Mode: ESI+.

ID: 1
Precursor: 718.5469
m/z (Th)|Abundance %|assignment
109.1023|6|
248.2343|11|
258.2411|10|C15H32NO2+
262.2535|13|C18H32N+
266.2472|15|C17H32NO+
267.2553|5|
280.2628|17|C18H34NO+
284.2584|7|C17H34NO2+
298.2752|13|C18H36NO2+
300.2588|5|
520.4717|15|C33H62NO3+
521.4760|9|
538.4838|100|C33H64NO4+
539.4884|43|
540.4921|6|
556.4974|35|
557.4996|15|
575.5023|8|C37H67O4+
-> A weak lead: HexCer 33:1;O4, C39H75NO10, [M+H]+. Estimated probability 0.62. RT 9.3 min.

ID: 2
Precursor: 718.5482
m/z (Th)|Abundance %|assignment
60.0452|6|C2H6NO+
248.2370|9|C17H30N+
258.2435|8|C15H32NO2+
262.2540|13|
263.2366|7|C18H31O+
266.2468|8|C17H32NO+
280.2635|30|C18H34NO+
284.2580|8|C17H34NO2+
298.2759|12|
316.2796|6|
502.4603|5|
520.4702|18|C33H62NO3+
521.4830|8|
538.4819|100|C33H64NO4+
539.4880|28|
556.4944|44|C33H66NO5+
557.4971|22|
575.4944|11|
-> A weak lead: HexCer 33:1;O4, C39H75NO10, [M+H]+. Estimated probability 0.62. RT 9.3 min.

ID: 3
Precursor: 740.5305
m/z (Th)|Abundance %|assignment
304.2610|5|
599.5057|3|
603.5330|11|C37H72NaO4+
604.5339|4|
740.5292|100|C39H75NNaO10+ (precursor)
-> A weak lead: HexCer 33:1;O4, C39H75NO10, [M+Na]+. This ion alone may not settle the call. Estimated probability 0.70. RT 9.4 min.

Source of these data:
Source given for the study: food metagenome
MS platform: maXis
Study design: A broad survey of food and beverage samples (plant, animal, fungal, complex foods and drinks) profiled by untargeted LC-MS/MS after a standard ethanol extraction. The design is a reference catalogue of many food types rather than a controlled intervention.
Sample metadata: setting: solid material, frozen; method: C18 reverse phase UHPLC, ESI positive, Bruker maXis impact HD; material: Carrots_raw; food category: food_source_plant; extract: ethanol-water (19:1)
Project: GFOP - Food - Beverage - Data set 1
